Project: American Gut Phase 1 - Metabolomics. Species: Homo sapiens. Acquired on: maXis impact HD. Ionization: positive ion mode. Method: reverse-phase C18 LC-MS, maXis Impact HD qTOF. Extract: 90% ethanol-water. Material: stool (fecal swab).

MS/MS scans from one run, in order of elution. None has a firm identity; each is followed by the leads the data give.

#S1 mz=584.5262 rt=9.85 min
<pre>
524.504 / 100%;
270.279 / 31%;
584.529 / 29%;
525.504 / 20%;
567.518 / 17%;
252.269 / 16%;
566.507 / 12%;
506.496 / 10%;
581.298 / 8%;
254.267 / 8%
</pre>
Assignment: Precursor loses C2H4O2 to 524.504. Assigned ions: 524.504 C33H66NO3+, 270.279 C17H36NO+, 252.269 C17H34N+. Ion formula probably C35H70NO5+.

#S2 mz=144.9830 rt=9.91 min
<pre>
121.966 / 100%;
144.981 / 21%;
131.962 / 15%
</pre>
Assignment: Likely inorganic or metal-containing ion.

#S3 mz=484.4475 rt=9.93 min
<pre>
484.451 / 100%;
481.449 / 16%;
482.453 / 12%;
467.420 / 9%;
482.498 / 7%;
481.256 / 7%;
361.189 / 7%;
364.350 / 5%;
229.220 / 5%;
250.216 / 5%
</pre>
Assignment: Precursor loses NH3 to 467.420. No formula scored well. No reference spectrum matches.

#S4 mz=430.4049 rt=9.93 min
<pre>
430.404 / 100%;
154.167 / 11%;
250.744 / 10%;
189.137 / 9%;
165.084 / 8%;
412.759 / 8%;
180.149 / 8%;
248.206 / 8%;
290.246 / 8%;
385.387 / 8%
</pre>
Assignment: Ion formula probably C29H52NO+. A better scan would help confirm this.

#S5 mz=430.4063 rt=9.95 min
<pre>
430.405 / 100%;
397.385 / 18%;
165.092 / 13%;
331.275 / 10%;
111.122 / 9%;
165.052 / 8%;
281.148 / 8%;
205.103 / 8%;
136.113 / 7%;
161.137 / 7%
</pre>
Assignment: Ion formula probably C29H52NO+. A better scan would help confirm this.

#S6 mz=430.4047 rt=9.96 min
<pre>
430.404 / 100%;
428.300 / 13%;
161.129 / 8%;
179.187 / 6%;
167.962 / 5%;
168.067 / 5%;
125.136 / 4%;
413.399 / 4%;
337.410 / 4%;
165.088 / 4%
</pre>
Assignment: Ion formula probably C29H52NO+. A better scan would help confirm this.

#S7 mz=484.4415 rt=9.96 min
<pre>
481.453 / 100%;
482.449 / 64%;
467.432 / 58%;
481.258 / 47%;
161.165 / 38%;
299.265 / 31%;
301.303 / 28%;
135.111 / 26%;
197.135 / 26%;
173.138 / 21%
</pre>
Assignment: Small ions: 161.165 C8H21N2O+. No formula scored well. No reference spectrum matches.

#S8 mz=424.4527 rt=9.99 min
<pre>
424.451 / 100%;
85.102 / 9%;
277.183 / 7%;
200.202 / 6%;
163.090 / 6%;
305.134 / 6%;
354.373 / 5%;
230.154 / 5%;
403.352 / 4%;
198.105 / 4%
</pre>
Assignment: Ion formula probably C28H58NO+. A better scan would help confirm this.

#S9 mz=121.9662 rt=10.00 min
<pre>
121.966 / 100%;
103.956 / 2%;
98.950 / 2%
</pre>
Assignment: Likely inorganic or metal-containing ion. A better scan would help confirm this.

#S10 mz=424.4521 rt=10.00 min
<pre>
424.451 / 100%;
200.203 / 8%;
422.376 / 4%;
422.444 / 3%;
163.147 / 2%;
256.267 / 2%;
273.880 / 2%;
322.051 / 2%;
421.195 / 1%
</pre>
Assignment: Ion formula probably C28H58NO+. A better scan would help confirm this.

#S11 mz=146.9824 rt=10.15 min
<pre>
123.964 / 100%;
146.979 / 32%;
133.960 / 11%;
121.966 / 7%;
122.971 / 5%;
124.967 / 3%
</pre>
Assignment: Likely inorganic or metal-containing ion.

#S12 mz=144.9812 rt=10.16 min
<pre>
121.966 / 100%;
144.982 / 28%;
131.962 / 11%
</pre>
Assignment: Ion formula probably C2H7ClO3P+. Some main peaks are unassigned, so the spectrum may be mixed.

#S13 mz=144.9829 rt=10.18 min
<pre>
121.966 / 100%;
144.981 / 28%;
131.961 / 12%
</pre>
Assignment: Likely inorganic or metal-containing ion.

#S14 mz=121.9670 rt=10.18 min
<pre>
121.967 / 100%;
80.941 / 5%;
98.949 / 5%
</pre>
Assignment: Likely inorganic or metal-containing ion. A better scan would help confirm this.

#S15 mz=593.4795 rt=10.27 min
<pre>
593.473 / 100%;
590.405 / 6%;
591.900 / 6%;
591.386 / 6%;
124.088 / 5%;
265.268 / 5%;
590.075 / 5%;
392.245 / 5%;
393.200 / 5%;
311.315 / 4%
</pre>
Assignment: Ion formula probably C36H65O6+. A better scan would help confirm this.

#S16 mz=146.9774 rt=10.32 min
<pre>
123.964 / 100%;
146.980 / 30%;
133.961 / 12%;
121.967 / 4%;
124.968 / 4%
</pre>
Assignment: Likely inorganic or metal-containing ion.

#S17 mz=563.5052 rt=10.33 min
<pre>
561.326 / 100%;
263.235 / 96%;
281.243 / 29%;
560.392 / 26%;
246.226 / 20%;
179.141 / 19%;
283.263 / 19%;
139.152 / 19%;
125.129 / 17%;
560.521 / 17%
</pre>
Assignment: The ion is C36H67O4+. A better scan would help confirm this. Some main peaks are unassigned, so the spectrum may be mixed.

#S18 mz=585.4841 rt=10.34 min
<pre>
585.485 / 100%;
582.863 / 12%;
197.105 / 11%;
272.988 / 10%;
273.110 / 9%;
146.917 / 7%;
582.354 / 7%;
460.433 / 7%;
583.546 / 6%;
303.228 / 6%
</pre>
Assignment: Ion formula probably C38H65O4+. A better scan would help confirm this.

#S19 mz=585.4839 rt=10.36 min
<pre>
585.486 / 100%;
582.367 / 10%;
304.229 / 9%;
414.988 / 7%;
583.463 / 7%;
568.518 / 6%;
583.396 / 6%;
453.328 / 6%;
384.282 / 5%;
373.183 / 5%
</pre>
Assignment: Ion formula probably C38H65O4+. A better scan would help confirm this.

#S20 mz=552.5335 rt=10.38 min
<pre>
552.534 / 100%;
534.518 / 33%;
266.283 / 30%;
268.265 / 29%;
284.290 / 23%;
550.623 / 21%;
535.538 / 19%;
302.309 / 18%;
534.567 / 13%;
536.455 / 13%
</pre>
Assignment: The ion is C35H70NO3+.

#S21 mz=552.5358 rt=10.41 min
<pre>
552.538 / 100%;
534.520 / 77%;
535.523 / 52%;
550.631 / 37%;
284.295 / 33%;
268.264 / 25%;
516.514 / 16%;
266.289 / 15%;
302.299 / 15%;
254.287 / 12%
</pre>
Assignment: Precursor loses 2 H2O to 516.514. The ion is C35H70NO3+. A better scan would help confirm this.

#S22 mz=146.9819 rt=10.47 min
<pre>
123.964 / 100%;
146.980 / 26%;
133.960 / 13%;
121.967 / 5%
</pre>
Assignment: Likely inorganic or metal-containing ion.

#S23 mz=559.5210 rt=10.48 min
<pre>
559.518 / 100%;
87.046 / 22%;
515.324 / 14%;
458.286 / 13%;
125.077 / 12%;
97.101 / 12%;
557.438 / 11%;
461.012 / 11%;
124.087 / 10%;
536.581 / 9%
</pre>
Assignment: Ion formula probably C34H68N2NaO2+. This ion alone may not settle the call.

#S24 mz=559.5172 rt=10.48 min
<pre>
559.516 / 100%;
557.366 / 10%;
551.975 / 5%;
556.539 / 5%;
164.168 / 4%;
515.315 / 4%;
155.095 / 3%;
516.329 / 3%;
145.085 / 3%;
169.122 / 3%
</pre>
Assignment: Ion formula probably C34H68N2NaO2+. This ion alone may not settle the call.

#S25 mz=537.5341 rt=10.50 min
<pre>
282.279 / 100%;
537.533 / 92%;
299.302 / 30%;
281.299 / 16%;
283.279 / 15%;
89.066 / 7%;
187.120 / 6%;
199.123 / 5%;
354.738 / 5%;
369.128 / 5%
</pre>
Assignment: Tentatively N-[2-(hexadecanoylamino)ethyl]hexadecanamide, CCCCCCCCCCCCCCCC(=O)NCCNC(=O)CCCCCCCCCCCCCCC or a related isomer (C34H68N2O2, [M+H]+). Likely class: Fatty Acyls.
Ranked candidates for C34H68N2O2 [M+H]+: N-[2-(hexadecanoylamino)ethyl]hexadecanamide, CCCCCCCCCCCCCCCC(=O)NCCNC(=O)CCCCCCCCCCCCCCC 68% | something else 32%
